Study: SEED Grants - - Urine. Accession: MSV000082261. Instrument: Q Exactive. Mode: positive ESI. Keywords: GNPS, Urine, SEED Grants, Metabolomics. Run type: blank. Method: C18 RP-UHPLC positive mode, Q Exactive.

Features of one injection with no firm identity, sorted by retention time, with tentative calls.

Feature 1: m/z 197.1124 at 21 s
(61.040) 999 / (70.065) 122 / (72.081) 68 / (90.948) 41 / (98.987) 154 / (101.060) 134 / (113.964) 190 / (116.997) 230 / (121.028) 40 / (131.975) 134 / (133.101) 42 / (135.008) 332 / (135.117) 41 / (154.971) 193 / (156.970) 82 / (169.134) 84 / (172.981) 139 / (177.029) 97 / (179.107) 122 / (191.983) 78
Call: By mass alone: 72.081 C4H10N+, 70.065 C4H8N+.

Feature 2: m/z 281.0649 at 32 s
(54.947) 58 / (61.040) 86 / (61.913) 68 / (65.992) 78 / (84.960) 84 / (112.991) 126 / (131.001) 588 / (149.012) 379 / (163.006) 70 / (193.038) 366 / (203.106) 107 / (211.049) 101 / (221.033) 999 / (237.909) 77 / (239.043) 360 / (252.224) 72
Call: Reads as metal adduct ion. (p = 0.64)

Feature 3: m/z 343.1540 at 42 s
(61.040) 119 / (105.027) 84 / (105.033) 627 "C7H5O+" / (163.075) 999 "C10H11O2+ (loss of C10H12O3)" / (287.732) 64 / (330.992) 63
Call: C20H23O5+; most likely C20H22O5 as [M+H]+. No structure assigned. Class: Benzene and substituted derivatives. (p = 0.71).
Candidates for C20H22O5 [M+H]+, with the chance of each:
  Di(propylene glycol) dibenzoate, CC(COCC(C)OC(=O)c1ccccc1)OC(=O)c1ccccc1 0.30
  3-(3-benzoyloxypropoxy)propyl benzoate, O=C(OCCCOCCCOC(=O)c1ccccc1)c1ccccc1 0.11
  2-(2-benzoyloxypropoxy)propyl benzoate, CC(COC(=O)c1ccccc1)OCC(C)OC(=O)c1ccccc1 0.10
  2-(1-benzoyloxypropan-2-yloxy)propyl benzoate, CC(COC(=O)c1ccccc1)OC(C)COC(=O)c1ccccc1 0.05
  something else 0.44

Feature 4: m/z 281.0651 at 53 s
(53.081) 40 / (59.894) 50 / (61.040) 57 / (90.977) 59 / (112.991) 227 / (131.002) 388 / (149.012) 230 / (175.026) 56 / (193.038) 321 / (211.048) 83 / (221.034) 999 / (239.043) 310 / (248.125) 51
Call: Reads as metal adduct ion. (p = 0.64)

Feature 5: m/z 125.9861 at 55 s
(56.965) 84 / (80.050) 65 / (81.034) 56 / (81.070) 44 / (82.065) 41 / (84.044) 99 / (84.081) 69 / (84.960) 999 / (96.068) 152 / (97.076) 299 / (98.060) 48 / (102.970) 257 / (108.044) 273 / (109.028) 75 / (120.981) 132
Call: No annotation.

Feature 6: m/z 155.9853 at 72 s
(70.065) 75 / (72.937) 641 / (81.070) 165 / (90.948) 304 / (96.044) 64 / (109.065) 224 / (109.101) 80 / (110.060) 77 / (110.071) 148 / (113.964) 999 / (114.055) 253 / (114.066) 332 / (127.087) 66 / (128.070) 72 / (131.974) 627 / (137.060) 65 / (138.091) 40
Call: Probably not a sample metabolite as such: iron adduct ion, FeC3H6N3O+. (p = 0.97)

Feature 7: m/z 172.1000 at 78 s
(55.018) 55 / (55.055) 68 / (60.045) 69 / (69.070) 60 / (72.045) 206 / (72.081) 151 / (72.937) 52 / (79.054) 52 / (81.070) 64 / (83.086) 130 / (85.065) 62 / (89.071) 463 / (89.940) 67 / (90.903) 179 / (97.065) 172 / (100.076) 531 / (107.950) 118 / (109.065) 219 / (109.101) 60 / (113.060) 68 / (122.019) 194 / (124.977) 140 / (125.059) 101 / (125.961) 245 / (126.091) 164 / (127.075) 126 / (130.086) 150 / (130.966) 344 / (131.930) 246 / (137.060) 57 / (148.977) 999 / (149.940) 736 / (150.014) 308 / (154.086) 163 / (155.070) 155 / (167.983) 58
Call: By mass alone: 109.101 C8H13+.

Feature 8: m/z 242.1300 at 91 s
(61.040) 49 / (132.969) 53 / (158.988) 160 / (160.964) 125 / (168.058) 999 "C9H11ClN+ (loss of C4H10O)" / (173.973) 61 / (178.975) 124 / (186.067) 238 "C9H13ClNO+ (loss of C4H8)" / (191.983) 168 / (201.009) 133 / (219.978) 123 / (242.133) 93 "precursor"
Call: Likely threo-Dihydrobupropion, CC(NC(C)(C)C)C(O)c1cccc(Cl)c1 or a close isomer (C13H20ClNO, [M+H]+). Class: Benzene and substituted derivatives. (p = 0.79).
Candidates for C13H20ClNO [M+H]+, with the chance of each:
  threo-Dihydrobupropion, CC(NC(C)(C)C)C(O)c1cccc(Cl)c1 0.36
  something else 0.64

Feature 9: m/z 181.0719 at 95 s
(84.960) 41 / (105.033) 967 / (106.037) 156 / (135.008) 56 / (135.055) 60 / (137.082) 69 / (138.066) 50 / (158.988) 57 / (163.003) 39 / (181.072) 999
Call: Composition C7H9N4O2+; not identified further.

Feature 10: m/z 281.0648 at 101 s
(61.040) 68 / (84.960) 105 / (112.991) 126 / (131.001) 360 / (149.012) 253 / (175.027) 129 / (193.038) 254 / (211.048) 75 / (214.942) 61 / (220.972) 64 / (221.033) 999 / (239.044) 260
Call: Reads as metal adduct ion. (p = 0.64)

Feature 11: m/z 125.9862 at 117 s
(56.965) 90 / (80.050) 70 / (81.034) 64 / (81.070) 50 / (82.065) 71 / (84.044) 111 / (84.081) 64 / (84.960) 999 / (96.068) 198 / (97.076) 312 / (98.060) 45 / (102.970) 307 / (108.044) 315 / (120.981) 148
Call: Probably not a sample metabolite as such: calcium adduct ion, CaC3H4NO2+. (p = 0.65)

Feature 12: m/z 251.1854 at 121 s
(59.050) 999 "C3H7O+ (loss of C9H20O4)" / (80.948) 142 / (117.091) 195 "C6H13O2+ (loss of C6H14O3)" / (150.936) 92 / (168.946) 443 / (210.969) 47 / (211.108) 67 / (219.877) 52 / (228.915) 46
Call: C12H27O5+; most likely C12H26O5 as [M+H]+. No structure assigned. Class: Organooxygen compounds. (p = 0.83).
Candidates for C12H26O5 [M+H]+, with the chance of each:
  Tetrapropylene glycol, CC(O)COC(C)COC(C)COC(C)CO 0.29
  CC(O)COC(C)COCC(C)OCC(C)O 0.04
  something else 0.67

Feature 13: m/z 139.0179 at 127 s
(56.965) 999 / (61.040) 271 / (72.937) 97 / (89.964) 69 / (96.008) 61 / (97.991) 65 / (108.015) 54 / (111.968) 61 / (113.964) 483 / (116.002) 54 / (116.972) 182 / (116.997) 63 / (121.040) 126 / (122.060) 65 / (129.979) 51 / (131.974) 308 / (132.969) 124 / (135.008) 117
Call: Reads as inorganic or metal-containing ion. A better scan would help confirm this. (p = 0.78)

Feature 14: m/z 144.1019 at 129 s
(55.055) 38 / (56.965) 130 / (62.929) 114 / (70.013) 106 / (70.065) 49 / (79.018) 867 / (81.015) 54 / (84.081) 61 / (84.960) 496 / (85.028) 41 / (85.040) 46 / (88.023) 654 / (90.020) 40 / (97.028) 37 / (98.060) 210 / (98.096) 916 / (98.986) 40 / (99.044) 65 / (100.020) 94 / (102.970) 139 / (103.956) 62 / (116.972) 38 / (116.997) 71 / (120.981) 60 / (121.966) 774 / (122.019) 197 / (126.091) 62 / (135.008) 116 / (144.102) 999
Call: Composition C7H14NO2+; not identified further.

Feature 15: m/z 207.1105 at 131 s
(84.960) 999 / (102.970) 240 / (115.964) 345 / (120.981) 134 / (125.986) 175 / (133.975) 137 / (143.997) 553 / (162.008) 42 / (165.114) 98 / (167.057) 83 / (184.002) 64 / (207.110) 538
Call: Ion formula probably C9H16N2NaO2+. This ion alone may not settle the call. Much of the strong signal is not assigned to this ion.

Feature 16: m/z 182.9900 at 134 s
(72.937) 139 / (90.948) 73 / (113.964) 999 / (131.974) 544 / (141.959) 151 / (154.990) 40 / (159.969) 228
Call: Reads as inorganic or metal-containing ion. (p = 0.80)
